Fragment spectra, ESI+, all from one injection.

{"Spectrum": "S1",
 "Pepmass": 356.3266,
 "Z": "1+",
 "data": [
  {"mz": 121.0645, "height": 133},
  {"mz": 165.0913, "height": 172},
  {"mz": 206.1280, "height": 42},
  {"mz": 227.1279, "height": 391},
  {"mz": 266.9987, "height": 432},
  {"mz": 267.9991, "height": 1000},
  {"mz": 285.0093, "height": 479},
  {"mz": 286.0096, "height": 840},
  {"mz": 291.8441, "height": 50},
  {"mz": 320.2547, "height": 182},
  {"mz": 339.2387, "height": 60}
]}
Small ions: 121.0645 C8H9O+. No formula scored well. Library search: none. It comes off at 6.3 min.

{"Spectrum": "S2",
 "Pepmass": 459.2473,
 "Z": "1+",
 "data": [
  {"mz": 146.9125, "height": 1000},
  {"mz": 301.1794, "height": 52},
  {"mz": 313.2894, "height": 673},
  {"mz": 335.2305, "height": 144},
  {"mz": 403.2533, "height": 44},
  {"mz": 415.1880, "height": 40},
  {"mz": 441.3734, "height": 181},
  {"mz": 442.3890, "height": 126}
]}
Ion formula probably C21H41NaO7P+. This scan alone may not settle the call. Much of the strong signal is not assigned to this ion. It comes off at 7.2 min.

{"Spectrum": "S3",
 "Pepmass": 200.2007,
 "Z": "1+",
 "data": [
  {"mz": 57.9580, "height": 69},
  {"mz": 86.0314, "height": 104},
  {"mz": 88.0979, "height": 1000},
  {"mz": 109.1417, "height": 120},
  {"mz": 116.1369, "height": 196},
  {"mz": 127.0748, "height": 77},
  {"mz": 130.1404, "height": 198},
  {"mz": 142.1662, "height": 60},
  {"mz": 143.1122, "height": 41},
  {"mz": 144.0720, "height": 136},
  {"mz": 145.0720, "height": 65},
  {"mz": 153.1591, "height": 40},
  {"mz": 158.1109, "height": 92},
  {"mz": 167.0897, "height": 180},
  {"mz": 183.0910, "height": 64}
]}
Ion formula probably C12H26NO+. This scan alone may not settle the call. Much of the strong signal is not assigned to this ion. It comes off at 6.2 min.

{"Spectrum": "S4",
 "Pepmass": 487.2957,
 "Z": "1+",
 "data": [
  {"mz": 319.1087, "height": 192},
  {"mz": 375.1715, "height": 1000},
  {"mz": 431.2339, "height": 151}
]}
Tentatively CC(C)(C)c1cc2c(c(C(C)(C)C)c1)OP(=O)(O)Oc1c(cc(C(C)(C)C)cc1C(C)(C)C)C2 (C29H43O4P, [M+H]+). Class: Organic phosphoric acids and derivatives. (p = 0.54). It comes off at 6.1 min.
Ranked candidates for C29H43O4P [M+H]+: 0.54 CC(C)(C)c1cc2c(c(C(C)(C)C)c1)OP(=O)(O)Oc1c(cc(C(C)(C)C)cc1C(C)(C)C)C2 | 0.04 CC(C)(C)c1ccc2c(C(C)(C)C)c1Cc1c(C(C)(C)C)ccc(c1C(C)(C)C)OP(=O)(O)O2 | 0.04 COP1(=O)Oc2c(cc(C(C)(C)C)cc2C(C)(C)C)-c2cc(C(C)(C)C)cc(C(C)(C)C)c2O1 | 0.04 CC(C)(C)c1cc2c(c(C(C)(C)C)c1)Cc1c(cc(C(C)(C)C)cc1C(C)(C)C)OP(=O)(O)O2 | 0.34 other
Annotated peaks: 431.2339 C25H36O4P+ | 375.1715 C21H28O4P+ | 319.1087 C17H20O4P+

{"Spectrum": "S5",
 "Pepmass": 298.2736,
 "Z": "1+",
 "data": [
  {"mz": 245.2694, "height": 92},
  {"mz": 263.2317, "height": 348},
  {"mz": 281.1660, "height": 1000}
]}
Ion formula probably C18H36NO2+. Much of the strong signal is not assigned to this ion. It comes off at 6.3 min.

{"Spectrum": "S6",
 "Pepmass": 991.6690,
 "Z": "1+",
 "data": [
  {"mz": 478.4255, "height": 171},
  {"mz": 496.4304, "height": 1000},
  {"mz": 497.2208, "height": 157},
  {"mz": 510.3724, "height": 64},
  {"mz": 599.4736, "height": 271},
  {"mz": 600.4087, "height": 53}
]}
Ion formula C48H101N2O14P2+; adduct and structure open. This scan alone may not settle the call. (p = 0.95). It comes off at 7.4 min.
Annotated peaks: 599.4736 C30H68N2O7P+ | 510.3724 C36H48NO+ | 478.4255 C30H56NO3+

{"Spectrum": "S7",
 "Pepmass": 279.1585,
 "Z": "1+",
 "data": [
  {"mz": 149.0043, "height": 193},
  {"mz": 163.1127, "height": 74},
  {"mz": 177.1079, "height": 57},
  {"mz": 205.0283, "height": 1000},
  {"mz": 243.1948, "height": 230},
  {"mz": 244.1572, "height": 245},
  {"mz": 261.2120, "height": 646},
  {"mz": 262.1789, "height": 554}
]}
Ion formula C16H23O4+; adduct and structure open. This scan alone may not settle the call. Much of the strong signal is not assigned to this ion. It comes off at 7.3 min.

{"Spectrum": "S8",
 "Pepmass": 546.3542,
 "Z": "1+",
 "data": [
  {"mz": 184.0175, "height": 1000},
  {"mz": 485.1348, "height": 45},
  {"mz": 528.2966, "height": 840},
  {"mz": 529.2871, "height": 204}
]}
Ion formula probably C28H53NO7P+. This scan alone may not settle the call. Much of the strong signal is not assigned to this ion. It comes off at 7.0 min.

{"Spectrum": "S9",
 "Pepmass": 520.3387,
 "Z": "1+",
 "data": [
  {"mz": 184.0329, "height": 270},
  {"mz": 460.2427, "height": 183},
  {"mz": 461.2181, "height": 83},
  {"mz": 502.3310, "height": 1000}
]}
Ion formula C26H51NO7P+; adduct and structure open. This scan alone may not settle the call. It comes off at 7.0 min.

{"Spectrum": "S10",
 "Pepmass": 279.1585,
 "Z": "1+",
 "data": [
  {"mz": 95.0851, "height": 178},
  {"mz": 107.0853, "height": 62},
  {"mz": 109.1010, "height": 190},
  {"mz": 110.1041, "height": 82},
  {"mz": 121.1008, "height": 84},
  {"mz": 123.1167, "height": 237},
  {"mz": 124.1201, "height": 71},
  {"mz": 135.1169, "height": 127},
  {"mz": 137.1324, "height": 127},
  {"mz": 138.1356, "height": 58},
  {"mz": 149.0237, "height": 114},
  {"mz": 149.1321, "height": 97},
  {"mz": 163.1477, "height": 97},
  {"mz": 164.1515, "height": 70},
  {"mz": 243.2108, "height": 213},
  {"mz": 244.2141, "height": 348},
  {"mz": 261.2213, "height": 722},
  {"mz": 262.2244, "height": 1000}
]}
C16H23O4+; most likely C16H22O4 as [M+H]+. No structure assigned. It comes off at 7.3 min.

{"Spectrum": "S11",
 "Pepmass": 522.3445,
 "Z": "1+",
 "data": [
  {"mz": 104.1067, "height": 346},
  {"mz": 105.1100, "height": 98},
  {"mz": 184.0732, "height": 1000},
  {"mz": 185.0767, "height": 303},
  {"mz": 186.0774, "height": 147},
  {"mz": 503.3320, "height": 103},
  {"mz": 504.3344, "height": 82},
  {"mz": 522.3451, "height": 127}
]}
Probably LPC 18:2, C26H50NO7P, as [M+H]+. What was isolated is the M+2 isotope of that ion. (p = 0.75). It comes off at 6.7 min.

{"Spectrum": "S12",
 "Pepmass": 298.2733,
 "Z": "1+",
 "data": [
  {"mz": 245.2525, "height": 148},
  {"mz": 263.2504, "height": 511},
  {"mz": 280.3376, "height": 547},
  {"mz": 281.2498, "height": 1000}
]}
Ion formula C18H36NO2+; adduct and structure open. Much of the strong signal is not assigned to this ion. It comes off at 6.6 min.

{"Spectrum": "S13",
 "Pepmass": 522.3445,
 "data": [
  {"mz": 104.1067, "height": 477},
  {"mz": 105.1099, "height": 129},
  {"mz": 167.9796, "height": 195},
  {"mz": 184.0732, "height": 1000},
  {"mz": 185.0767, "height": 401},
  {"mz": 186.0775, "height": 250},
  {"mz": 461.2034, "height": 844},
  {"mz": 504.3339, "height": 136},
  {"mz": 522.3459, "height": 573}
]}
Mass differences fit H2O to 504.3339. Small ions: 104.1067 C5H14NO+. Often a marker: 104.1067 (choline); isomers are possible. No formula scored well. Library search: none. It comes off at 6.9 min.

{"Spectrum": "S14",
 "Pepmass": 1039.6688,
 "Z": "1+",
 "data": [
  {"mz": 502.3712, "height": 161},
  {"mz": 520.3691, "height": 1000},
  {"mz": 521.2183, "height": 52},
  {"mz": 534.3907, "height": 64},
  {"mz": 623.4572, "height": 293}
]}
Ion formula probably C52H101N2O14P2+. This scan alone may not settle the call. Much of the strong signal is not assigned to this ion. It comes off at 6.8 min.

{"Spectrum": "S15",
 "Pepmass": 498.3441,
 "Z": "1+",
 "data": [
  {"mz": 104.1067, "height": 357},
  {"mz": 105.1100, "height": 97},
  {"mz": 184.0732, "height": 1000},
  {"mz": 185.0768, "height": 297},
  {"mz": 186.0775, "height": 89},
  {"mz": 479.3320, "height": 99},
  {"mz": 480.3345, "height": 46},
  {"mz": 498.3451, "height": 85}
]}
Ion formula probably C24H51NO7P+. What was isolated is the M+2 isotope of that ion. (p = 0.68). It comes off at 7.4 min.

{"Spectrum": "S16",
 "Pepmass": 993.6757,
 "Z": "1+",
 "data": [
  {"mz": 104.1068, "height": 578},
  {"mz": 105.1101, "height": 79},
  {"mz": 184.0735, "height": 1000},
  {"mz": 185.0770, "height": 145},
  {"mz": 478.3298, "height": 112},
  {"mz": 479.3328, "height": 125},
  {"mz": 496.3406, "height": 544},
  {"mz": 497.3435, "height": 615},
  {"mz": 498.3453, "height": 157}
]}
Ion formula probably C48H101N2O14P2+. What was isolated is the M+2 isotope of that ion. (p = 0.87). It comes off at 7.5 min.

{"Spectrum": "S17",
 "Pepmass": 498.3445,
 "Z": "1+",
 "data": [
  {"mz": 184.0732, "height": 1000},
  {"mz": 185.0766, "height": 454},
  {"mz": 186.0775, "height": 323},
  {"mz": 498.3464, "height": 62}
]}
Ion formula probably C24H51NO7P+. What was isolated is the M+2 isotope of that ion. (p = 0.69). It comes off at 7.2 min.

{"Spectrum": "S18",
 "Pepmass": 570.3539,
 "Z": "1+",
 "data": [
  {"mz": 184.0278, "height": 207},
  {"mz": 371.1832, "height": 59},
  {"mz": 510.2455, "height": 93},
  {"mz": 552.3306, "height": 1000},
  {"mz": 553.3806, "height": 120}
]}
Ion formula C30H53NO7P+; adduct and structure open. This scan alone may not settle the call. Much of the strong signal is not assigned to this ion. It comes off at 6.9 min.

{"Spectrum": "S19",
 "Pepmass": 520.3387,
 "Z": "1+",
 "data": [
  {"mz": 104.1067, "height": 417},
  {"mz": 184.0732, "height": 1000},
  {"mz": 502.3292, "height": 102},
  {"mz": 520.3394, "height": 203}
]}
C26H51NO7P+; most likely C26H50NO7P as [M+H]+. No structure assigned. Class: Glycerophospholipids. (p = 0.97). It comes off at 7.0 min.
Annotated peaks: 520.3394 C26H51NO7P+ precursor | 502.3292 C26H49NO6P+ | 184.0732 C5H15NO4P+ | 104.1067 C5H14NO+

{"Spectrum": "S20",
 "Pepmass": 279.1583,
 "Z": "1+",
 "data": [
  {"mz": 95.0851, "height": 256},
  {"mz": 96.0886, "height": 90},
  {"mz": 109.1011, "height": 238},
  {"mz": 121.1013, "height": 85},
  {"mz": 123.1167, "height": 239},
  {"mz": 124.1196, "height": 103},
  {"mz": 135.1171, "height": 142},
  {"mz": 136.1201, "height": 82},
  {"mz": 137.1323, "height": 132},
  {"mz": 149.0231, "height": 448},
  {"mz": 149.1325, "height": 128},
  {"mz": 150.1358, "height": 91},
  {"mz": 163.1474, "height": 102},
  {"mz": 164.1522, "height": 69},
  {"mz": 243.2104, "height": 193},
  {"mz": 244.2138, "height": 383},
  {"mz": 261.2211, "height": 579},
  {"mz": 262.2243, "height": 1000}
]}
C16H23O4+; most likely C16H22O4 as [M+H]+. No structure assigned. It comes off at 7.4 min.

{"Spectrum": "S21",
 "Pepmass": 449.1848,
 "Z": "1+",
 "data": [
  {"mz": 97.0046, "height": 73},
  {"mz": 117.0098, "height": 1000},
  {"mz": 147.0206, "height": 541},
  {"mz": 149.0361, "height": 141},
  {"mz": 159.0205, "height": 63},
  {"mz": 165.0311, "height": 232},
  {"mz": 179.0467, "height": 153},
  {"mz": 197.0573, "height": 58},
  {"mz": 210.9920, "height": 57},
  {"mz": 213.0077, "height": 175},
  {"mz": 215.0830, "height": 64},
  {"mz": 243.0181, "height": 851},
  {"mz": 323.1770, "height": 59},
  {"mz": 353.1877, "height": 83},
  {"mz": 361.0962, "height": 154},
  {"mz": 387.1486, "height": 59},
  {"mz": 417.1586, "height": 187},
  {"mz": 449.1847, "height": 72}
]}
Ion formula probably C20H35O7P2+. (p = 0.58). It comes off at 6.3 min.
Annotated peaks: 449.1847 C20H35O7P2+ precursor | 417.1586 C19H31O6P2+ | 387.1486 C18H29O5P2+ | 361.0962 C15H23O6P2+ | 353.1877 C19H30O4P+ | 323.1770 C18H28O3P+ | 243.0181 C6H13O6P2+ | 215.0830 C10H16O3P+ | 213.0077 C5H11O5P2+ | 210.9920 C5H9O5P2+ | 179.0467 C6H12O4P+ | 165.0311 C5H10O4P+ | 159.0205 C6H8O3P+ | 149.0361 C5H10O3P+ | 147.0206 C5H8O3P+ | 97.0046 CH6O3P+

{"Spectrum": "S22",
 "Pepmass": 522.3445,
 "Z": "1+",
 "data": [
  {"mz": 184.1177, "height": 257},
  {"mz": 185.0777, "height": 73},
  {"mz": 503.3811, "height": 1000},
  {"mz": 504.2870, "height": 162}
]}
Ion formula C26H51NO7P+; adduct and structure open. What was isolated is the M+2 isotope of that ion. It comes off at 6.7 min.

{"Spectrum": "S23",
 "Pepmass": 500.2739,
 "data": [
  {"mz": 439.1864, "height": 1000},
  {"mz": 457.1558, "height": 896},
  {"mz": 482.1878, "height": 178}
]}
Ion formula C23H44NNaO7P+; adduct and structure open. This scan alone may not settle the call. Much of the strong signal is not assigned to this ion. It comes off at 7.0 min.

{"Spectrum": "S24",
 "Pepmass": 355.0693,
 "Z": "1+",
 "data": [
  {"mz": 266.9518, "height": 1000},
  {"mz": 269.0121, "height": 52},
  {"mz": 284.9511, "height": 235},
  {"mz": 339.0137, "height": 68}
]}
Reads as siloxane background ion. This scan alone may not settle the call. (p = 0.93). It comes off at 7.4 min.

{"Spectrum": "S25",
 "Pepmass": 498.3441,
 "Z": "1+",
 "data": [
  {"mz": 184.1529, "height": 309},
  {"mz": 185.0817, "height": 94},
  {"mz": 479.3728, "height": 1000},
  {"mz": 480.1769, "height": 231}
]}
Ion formula probably C24H51NO7P+. What was isolated is the M+2 isotope of that ion. It comes off at 7.4 min.

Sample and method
Sample origin: Homo sapiens
Extract: modified Folch chloroform/methanol
Material: plasma
Method: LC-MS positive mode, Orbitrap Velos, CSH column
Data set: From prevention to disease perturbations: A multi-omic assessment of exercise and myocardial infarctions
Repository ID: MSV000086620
